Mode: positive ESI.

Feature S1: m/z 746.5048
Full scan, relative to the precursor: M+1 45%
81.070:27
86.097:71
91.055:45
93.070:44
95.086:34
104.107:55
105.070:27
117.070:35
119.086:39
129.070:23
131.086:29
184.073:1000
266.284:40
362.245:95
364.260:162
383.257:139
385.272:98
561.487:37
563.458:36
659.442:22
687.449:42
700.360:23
By mass alone: 104.107 C5H14NO+, 86.097 C5H12N+. Eluted at 7.8 min. Energy setting: 25.

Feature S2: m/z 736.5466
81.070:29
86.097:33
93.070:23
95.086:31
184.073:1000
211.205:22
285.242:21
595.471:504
Ranked ion formulas (unconfirmed): C39H79NO9P+ (97% of fragment height). The first would be C39H78NO9P as [M+H]+. The spectrum may be mixed. Eluted at 8.1 min. Energy setting: 25.

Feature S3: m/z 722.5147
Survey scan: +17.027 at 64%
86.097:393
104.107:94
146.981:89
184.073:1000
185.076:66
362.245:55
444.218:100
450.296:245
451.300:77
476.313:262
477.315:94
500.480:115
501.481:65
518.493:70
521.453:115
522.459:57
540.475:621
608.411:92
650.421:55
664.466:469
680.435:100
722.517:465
By mass alone: 104.107 C5H14NO+, 86.097 C5H12N+. Eluted at 8.1 min. Energy setting: 25.

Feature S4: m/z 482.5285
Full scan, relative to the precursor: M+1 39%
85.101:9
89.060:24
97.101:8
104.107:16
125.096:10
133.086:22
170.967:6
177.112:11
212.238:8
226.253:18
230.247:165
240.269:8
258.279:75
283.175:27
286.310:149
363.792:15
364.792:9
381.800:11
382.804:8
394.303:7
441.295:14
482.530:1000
By mass alone: 133.086 C6H13O3+, 104.107 C5H14NO+, 89.060 C4H9O2+. Eluted at 7.9 min. Energy setting: 25.

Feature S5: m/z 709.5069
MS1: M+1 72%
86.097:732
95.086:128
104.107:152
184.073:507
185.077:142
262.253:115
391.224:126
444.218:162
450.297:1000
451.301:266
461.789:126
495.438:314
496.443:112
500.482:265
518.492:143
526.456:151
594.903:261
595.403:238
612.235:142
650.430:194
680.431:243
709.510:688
By mass alone: 104.107 C5H14NO+, 95.086 C7H11+, 86.097 C5H12N+. Eluted at 8.0 min. Energy setting: 25.

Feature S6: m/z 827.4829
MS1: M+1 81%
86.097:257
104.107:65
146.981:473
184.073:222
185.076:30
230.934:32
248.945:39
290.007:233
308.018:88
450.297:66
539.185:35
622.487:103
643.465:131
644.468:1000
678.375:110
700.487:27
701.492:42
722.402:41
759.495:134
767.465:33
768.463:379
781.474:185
By mass alone: 104.107 C5H14NO+, 86.097 C5H12N+. Eluted at 7.9 min. Energy setting: 25.

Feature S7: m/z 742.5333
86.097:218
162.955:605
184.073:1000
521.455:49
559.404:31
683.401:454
Best ion formula, uncertain: C41H77NO8P+. The spectrum may be mixed. Eluted at 8.1 min. Energy setting: 25.

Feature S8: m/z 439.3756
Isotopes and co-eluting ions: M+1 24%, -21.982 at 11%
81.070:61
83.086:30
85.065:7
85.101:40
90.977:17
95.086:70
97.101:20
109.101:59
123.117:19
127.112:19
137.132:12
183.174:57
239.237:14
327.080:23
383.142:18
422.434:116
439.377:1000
By mass alone: 109.101 C8H13+, 95.086 C7H11+, 81.070 C6H9+. Eluted at 7.7 min. Energy setting: 25.

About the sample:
Sample origin: Homo sapiens
MS platform: ABI Sciex 6600 TripleTOF
Genotype: circLARP2 knockout
Material: Cultured cells
Strain: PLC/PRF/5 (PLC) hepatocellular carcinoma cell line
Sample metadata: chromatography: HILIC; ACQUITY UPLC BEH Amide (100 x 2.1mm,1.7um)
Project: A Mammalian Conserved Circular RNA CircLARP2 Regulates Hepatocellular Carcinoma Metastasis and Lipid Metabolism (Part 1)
